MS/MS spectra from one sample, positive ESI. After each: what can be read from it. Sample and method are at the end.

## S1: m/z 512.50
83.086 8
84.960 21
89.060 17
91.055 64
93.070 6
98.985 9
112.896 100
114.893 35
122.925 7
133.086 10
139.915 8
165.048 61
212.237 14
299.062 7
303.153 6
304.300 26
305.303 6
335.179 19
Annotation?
Reads as inorganic or metal-containing ion. A better scan would help confirm this. Estimated probability 0.78. Eluted at 14.1 min.

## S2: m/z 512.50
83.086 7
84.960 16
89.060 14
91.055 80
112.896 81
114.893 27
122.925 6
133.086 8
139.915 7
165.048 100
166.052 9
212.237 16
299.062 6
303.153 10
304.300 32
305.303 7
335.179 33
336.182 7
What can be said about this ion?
Reads as inorganic or metal-containing ion. A better scan would help confirm this. Estimated probability 0.78. Eluted at 14.2 min.

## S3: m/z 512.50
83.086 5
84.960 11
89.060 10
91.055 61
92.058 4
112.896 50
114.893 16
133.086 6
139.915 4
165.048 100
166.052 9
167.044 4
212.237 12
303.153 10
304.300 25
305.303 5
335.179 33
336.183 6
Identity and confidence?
Reads as inorganic or metal-containing ion. A better scan would help confirm this. Estimated probability 0.78. Eluted at 14.2 min.

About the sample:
Organism listed for the study: Water
Material: river water passive sampler extract
Method: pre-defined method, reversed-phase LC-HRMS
Keywords: Network
